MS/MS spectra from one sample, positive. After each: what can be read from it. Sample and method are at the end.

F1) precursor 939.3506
303.0875 [100](C16H15O6+) 315.0898 [37](C10H19O11+) 121.0987 [33] 177.0548 [29](C10H9O3+) 613.2224 [17](C32H37O12+) 304.0872 [15] 165.0208 [15] 153.0177 [14](C7H5O4+) 449.1483 [11] 491.1647 [10]
Interpretation: C44H59O22+; most likely C44H58O22 as [M+H]+. No structure assigned. This scan alone may not settle the call. (p = 0.74). Observed at 3.5 min.

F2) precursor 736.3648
736.3666 [100](precursor) 692.3367 [19] 664.3534 [17] 715.3915 [11] 376.6714 [10] 294.1148 [8] 305.1557 [8] 395.1300 [8] 708.3679 [8](C34H51N7NaO8+) 553.2953 [7]
Interpretation: C35H51N7NaO9+; most likely C35H51N7O9 as [M+Na]+. No structure assigned. Another ion of the same compound would help confirm this. (p = 0.92). Observed at 3.6 min.

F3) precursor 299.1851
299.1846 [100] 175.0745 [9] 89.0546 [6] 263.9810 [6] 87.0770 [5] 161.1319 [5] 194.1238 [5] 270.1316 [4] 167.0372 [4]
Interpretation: Ion formula probably C16H27O5+. This scan alone may not settle the call. Observed at 4.0 min.

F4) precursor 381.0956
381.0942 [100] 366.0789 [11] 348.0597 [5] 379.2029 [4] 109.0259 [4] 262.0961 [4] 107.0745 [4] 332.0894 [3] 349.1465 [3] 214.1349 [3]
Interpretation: Ion formula probably C19H18NaO7+. This scan alone may not settle the call. Observed at 4.0 min.

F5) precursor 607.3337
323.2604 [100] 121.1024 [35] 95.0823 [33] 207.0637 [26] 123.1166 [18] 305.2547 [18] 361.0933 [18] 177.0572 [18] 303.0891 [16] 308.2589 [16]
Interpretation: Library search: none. Formula: undetermined. Low-mass fragments fit 123.1166 C9H15+. Observed at 3.7 min.

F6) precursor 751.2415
443.1363 [100] 345.0604 [77] 346.0692 [66] 165.0891 [30] 317.0615 [27] 444.1370 [26] 489.3209 [18] 201.1658 [11] 245.0831 [11] 137.0596 [8](C8H9O2+)
Interpretation: Ion formula probably C33H44NaO18+. This scan alone may not settle the call. (p = 0.79). Observed at 4.0 min.

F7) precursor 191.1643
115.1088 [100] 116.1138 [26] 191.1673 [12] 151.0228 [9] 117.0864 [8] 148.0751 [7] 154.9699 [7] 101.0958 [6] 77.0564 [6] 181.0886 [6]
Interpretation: Ion formula C10H23O3+; adduct and structure open. This scan alone may not settle the call. Some main peaks are unassigned, so the spectrum may be mixed. Observed at 3.8 min.

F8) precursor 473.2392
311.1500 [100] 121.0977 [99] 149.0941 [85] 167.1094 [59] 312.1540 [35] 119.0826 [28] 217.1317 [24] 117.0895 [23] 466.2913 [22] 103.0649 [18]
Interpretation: Ion formula probably C23H37O10+. This scan alone may not settle the call. Some main peaks are unassigned, so the spectrum may be mixed. Observed at 3.5 min.

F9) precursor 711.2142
405.1189 [100] 406.1252 [29] 711.2169 [29](precursor) 375.0703 [20](C18H15O9+) 390.0952 [9] 347.0780 [7] 376.0735 [6] 332.0594 [5] 357.0562 [5] 407.1187 [4](C16H23O12+)
Interpretation: C32H39O18+; most likely C32H38O18 as [M+H]+. No structure assigned. (p = 0.83). Observed at 3.7 min.

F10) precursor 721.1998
207.0660 [100](C11H11O4+) 175.0377 [26](C10H7O3+) 208.0659 [11] 147.0431 [6](C9H7O2+) 119.0500 [6](C8H7O+) 219.1371 [5](C14H19O2+) 207.1384 [5](C13H19O2+) 371.1971 [5](C26H27O2+) 392.1983 [4] 315.0526 [4]
Interpretation: Ion formula probably C33H37O18+. (p = 0.67). Observed at 3.5 min.

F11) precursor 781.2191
331.0823 [100](C17H15O7+) 316.0567 [25] 781.2241 [22](precursor) 332.0864 [16] 301.0345 [7](C15H9O7+) 317.0562 [6] 289.0987 [6](C23H13+) 333.0856 [6] 127.0359 [5] 145.0509 [4]
Interpretation: Ion formula probably C35H41O20+. (p = 0.82). Observed at 3.8 min.

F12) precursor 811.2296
361.0923 [100](C18H17O8+) 362.0973 [25] 328.0574 [11] 346.0707 [8] 127.0357 [8] 300.0690 [5] 97.0240 [5] 85.0241 [5] 271.0787 [4](C12H15O7+) 347.0749 [4]
Interpretation: Ion formula probably C36H43O21+. (p = 0.80). Observed at 3.9 min.

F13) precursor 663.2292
149.0944 [100](C10H13O+) 121.1001 [43](C9H13+) 361.0959 [32](C11H21O13+) 217.0486 [16](C12H9O4+) 346.0648 [14] 93.0665 [11] 432.1524 [8] 131.0799 [7] 353.0896 [7](C9H21O14+) 311.1407 [7](C23H19O+)
Interpretation: Ion formula probably C32H39O15+. (p = 0.57). Observed at 3.7 min.

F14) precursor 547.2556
469.2276 [100] 451.2139 [98](C27H31O6+) 487.2389 [91] 423.2166 [77](C26H31O5+) 405.2043 [61](C26H29O4+) 355.1892 [60](C22H27O4+) 145.0992 [38](C11H13+) 425.2290 [32](C26H33O5+) 371.1938 [31] 434.2134 [31]
Interpretation: Ion formula probably C29H39O10+. (p = 0.59). Observed at 3.7 min.

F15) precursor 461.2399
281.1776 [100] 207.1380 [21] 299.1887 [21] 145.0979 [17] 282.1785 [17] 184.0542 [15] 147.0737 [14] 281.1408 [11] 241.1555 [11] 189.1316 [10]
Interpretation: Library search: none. Formula: undetermined. Mass differences fit C6H10O5 to 299.1887, C6H12O6 to 281.1776. Observed at 4.0 min.

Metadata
Organism: Citrus sinensis
MS platform: maXis 4G
Extract: ethanol (100%)
Material: leaf
Title: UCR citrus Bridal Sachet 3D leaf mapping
